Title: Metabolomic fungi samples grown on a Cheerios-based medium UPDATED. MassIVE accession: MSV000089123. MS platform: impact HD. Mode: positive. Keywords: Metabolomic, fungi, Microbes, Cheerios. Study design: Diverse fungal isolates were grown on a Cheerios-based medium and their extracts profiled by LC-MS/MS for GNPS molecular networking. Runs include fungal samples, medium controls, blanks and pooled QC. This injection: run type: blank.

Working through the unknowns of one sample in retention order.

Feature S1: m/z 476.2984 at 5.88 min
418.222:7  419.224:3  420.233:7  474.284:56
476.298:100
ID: Tentative composition C25H43NNaO6+. A better scan would help confirm this.

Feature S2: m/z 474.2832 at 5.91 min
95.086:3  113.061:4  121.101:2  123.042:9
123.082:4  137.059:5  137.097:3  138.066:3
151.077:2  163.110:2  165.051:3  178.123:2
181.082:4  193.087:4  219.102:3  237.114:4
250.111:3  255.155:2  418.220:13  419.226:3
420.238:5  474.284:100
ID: Mass differences fit C4H8 to 418.220. By mass alone: 137.097 C9H13O+, 121.101 C9H13+, 95.086 C7H11+.

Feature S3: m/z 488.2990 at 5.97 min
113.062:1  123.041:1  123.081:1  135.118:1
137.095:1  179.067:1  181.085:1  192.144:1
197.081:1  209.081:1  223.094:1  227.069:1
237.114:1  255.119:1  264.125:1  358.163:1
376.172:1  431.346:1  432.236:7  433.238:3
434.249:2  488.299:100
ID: Tentative composition C26H43NNaO6+. A better scan would help confirm this. (p = 0.83).
Fragment ions: 137.095 C9H13O+; 179.067 C8H12NaO3+; 358.163 C18H25NNaO5+; 376.172 C18H27NNaO6+; 432.236 C22H35NNaO6+ (loss of C4H8); 434.249 C22H37NNaO6+ (loss of C4H6); 488.299 C26H43NNaO6+ precursor

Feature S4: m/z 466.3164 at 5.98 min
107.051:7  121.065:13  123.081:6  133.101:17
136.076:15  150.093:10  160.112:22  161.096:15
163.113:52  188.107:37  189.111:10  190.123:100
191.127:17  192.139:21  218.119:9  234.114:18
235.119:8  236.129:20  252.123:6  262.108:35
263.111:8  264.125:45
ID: Tentative composition C26H44NO6+. A better scan would help confirm this. (p = 0.80).
Fragment ions: 121.065 C8H9O+; 133.101 C10H13+; 136.076 C8H10NO+; 160.112 C11H14N+; 161.096 C11H13O+; 163.113 C11H15O+; 188.107 C12H14NO+; 190.123 C12H16NO+; 236.129 C13H18NO3+; 252.123 C13H18NO4+

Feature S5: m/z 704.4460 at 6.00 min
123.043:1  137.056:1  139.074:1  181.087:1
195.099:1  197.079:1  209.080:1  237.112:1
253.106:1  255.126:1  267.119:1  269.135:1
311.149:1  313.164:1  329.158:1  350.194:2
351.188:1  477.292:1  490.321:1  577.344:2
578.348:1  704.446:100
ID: Ion C36H63N3NaO9+, likely [M+Na]+ of C36H63N3O9; structure open. Class: Peptidomimetics. (p = 0.73).
Fragment ions: 139.074 C8H11O2+; 253.106 C13H17O5+; 351.188 C16H28N2NaO5+; 704.446 C36H63N3NaO9+ precursor
Chance of each structure for C36H63N3O9 [M+Na]+: Enniatin A, CCC(C)C1C(=O)OC(C(C)C)C(=O)N(C)C(C(C)CC)C(=O)OC(C(C)C)C(=O)N(C)C(C(C)CC)C(=O)OC(C(C)C)C(=O)N1C 37%; CCC(C)C1OC(=O)C(C(C)C)N(C)C(=O)C(C(C)CC)OC(=O)C(C(C)C)N(C)C(=O)C(C(C)CC)OC(=O)C(C(C)C)N(C)C1=O 10%; Enniatin C, CC(C)CC1C(=O)OC(C(C)C)C(=O)N(C)C(CC(C)C)C(=O)OC(C(C)C)C(=O)N(C)C(CC(C)C)C(=O)OC(C(C)C)C(=O)N1C 7%; other 46%

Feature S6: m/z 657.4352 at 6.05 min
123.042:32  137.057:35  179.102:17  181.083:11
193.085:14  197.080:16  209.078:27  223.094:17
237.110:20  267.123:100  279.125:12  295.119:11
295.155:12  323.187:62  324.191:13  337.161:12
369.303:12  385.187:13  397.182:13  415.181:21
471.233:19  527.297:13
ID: Ion C39H61O8+, likely [M+H]+ of C39H60O8; structure open. A better scan would help confirm this. (p = 0.74).
Fragment ions: 193.085 C11H13O3+; 267.123 C14H19O5+; 295.119 C15H19O6+; 295.155 C16H23O5+; 323.187 C18H27O5+; 385.187 C19H29O8+; 397.182 C20H29O8+; 471.233 C27H35O7+; 527.297 C31H43O7+
Chance of each structure for C39H60O8 [M+H]+: CC(C)(C)c1cc(CCC(=O)OCC(CO)(CO)COC(=O)CCc2cc(C(C)(C)C)c(O)c(C(C)(C)C)c2)cc(C(C)(C)C)c1O 28%; CC(C)(C)c1cc(CCC(=O)OCC(C)(COC(=O)CCc2cc(C(C)(C)C)c(O)c(C(C)(C)C)c2)C(O)O)cc(C(C)(C)C)c1O 4%; other 68%

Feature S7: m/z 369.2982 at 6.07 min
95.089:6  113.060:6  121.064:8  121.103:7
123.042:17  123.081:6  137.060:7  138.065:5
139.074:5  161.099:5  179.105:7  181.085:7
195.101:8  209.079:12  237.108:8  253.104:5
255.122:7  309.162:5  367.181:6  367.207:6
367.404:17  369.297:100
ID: No annotation.

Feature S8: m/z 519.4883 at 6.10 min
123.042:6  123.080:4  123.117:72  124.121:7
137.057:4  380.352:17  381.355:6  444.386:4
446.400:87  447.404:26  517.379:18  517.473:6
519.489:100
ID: Ion C33H63N2O2+, likely [M+H]+ of C33H62N2O2; structure open. A better scan would help confirm this. (p = 0.74).
Fragment ions: 123.117 C9H15+; 380.352 C24H46NO2+; 446.400 C29H52NO2+ (loss of C4H11N); 519.489 C33H63N2O2+ precursor
Chance of each structure for C33H62N2O2 [M+H]+: CCCCCCCCCCCCCCCCCCCCC1CC(=O)N(C2CC(C)(C)NC(C)(C)C2)C1=O (in silico) 13%; other 87%

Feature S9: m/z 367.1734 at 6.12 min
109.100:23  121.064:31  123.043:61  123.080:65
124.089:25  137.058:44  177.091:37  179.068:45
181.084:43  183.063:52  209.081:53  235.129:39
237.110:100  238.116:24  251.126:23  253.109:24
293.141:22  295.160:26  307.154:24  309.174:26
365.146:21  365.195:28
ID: Tentative composition C19H27O7+. A better scan would help confirm this.

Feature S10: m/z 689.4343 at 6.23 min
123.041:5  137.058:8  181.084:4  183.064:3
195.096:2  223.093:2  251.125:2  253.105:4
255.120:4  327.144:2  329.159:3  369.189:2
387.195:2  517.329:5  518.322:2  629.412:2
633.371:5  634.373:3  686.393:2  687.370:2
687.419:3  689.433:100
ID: Mass differences fit C4H8 to 633.371, C2H4O2 to 629.412.

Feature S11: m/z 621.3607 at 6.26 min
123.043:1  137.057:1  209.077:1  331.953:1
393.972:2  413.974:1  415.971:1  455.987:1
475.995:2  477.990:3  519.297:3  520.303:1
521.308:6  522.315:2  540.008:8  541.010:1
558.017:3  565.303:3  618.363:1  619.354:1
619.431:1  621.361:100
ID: Tentative composition C34H53O10+. This spectrum alone may not be enough to confirm it.

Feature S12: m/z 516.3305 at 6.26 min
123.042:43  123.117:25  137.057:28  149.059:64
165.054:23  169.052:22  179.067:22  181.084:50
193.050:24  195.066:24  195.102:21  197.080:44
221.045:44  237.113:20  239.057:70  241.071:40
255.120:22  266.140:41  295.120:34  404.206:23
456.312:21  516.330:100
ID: Ion C28H47NNaO6+, likely [M+Na]+ of C28H47NO6; structure open. A better scan would help confirm this. (p = 0.85).
Fragment ions: 123.117 C9H15+; 149.059 C9H9O2+; 165.054 C9H9O3+; 169.052 C11H7NO+•; 179.067 C8H12NaO3+; 193.050 C10H9O4+; 195.066 C10H11O4+; 221.045 C11H9O5+; 241.071 C11H13O6+; 266.140 C14H20NO4+; 404.206 C20H31NNaO6+; 456.312 C28H42NO4+ (loss of H5NaO2); 516.330 C28H47NNaO6+ precursor

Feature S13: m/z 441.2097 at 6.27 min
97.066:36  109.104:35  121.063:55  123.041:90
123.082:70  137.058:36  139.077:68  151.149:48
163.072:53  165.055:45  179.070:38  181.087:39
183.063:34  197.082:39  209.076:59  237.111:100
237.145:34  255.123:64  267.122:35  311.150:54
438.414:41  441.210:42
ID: Ion C20H34NaO9+, likely [M+Na]+ of C20H34O9; structure open. A better scan would help confirm this. (p = 0.79).
Fragment ions: 121.063 C6H10NaO+; 151.149 C11H19+; 163.072 C8H12NaO2+; 165.055 C9H9O3+; 179.070 C10H11O3+; 183.063 C7H12NaO4+; 237.145 C12H22NaO3+; 267.122 C14H19O5+; 311.150 C16H23O6+; 441.210 C20H34NaO9+ precursor

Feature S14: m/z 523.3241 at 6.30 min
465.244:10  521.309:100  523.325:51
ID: Ranked ion formulas (unconfirmed): C27H48NaO8+ 0.22.

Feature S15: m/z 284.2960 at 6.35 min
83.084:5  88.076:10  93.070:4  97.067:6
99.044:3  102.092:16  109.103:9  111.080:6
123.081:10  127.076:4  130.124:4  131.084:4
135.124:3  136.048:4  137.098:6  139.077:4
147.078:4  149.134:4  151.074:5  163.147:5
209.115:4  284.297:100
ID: Ranked ion formulas (unconfirmed): C18H38NO+ 0.34. By mass alone: 102.092 C5H12NO+, 88.076 C4H10NO+, 83.084 C6H11+.

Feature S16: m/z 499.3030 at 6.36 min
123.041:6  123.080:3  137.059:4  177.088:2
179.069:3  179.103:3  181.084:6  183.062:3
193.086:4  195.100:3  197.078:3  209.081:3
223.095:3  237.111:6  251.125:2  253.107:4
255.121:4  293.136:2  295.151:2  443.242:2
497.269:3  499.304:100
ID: Tentative composition C28H44NaO6+. A better scan would help confirm this. (p = 0.71).
Fragment ions: 177.088 C9H14NaO2+; 179.069 C10H11O3+; 179.103 C9H16NaO2+; 183.062 C7H12NaO4+; 193.086 C11H13O3+; 251.125 C12H20NaO4+; 253.107 C13H17O5+; 443.242 C24H36NaO6+ (loss of C4H8); 499.304 C28H44NaO6+ precursor

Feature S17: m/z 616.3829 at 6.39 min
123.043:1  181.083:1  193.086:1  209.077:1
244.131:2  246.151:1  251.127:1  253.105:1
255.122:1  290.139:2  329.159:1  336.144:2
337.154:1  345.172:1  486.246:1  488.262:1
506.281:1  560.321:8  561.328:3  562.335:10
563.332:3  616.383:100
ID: Ranked ion formulas (unconfirmed): C33H55NNaO8+ 0.10. Mass differences fit C4H8 to 560.321.

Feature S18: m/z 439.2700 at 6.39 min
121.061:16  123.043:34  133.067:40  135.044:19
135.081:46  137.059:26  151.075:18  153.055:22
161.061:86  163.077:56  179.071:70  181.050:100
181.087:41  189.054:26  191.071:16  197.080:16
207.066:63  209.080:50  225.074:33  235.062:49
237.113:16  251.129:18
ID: Ion C24H39O7+, likely [M+H]+ of C24H38O7; structure open. (p = 0.77).
Fragment ions: 135.044 C8H7O2+; 135.081 C9H11O+; 151.075 C9H11O2+; 153.055 C8H9O3+; 181.050 C9H9O4+; 189.054 C11H9O3+; 225.074 C11H13O5+; 251.129 C14H19O4+

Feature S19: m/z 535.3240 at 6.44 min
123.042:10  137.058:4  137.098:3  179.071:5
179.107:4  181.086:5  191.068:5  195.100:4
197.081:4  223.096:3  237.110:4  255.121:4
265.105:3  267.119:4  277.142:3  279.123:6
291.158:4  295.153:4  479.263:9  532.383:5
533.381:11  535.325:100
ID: Tentative composition C28H48NaO8+. This ion alone may not settle the call. (p = 0.62).
Fragment ions: 179.107 C11H15O2+; 191.068 C9H12NaO3+; 223.096 C12H15O4+; 267.119 C12H20NaO5+; 279.123 C15H19O5+; 479.263 C24H40NaO8+ (loss of C4H8); 535.325 C28H48NaO8+ precursor

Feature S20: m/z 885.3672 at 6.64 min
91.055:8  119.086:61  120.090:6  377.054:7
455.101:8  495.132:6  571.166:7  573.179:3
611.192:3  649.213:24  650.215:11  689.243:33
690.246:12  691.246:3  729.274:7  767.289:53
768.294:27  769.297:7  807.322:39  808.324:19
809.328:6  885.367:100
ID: Tentatively CC(C)(c1ccccc1)c1ccc(OP2(=O)OCC3(CO2)COP(=O)(Oc2ccc(C(C)(C)c4ccccc4)cc2C(C)(C)c2ccccc2)OC3)c(C(C)(C)c2ccccc2)c1 (C53H58O8P2, [M+H]+). (p = 0.55).
Fragment ions: 91.055 C7H7+; 119.086 C9H11+; 729.274 C41H47O8P2+; 807.322 C47H53O8P2+ (loss of C6H6); 885.367 C53H59O8P2+ precursor
Chance of each structure for C53H58O8P2 [M+H]+: CC(C)(c1ccccc1)c1ccc(OP2(=O)OCC3(CO2)COP(=O)(Oc2ccc(C(C)(C)c4ccccc4)cc2C(C)(C)c2ccccc2)OC3)c(C(C)(C)c2ccccc2)c1 55%; other 45%

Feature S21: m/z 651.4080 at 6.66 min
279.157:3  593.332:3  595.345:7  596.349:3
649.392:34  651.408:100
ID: Ranked ion formulas (unconfirmed): C34H60NaO10+ 0.11. Mass differences fit C4H8 to 595.345.

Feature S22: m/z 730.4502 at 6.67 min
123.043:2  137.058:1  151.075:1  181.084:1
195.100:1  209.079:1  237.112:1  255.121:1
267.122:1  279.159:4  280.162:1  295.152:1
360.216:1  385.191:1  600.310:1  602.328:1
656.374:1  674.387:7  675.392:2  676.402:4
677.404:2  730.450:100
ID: Ranked ion formulas (unconfirmed): C39H65NNaO10+ 0.11. Mass differences fit C4H8 to 674.387.
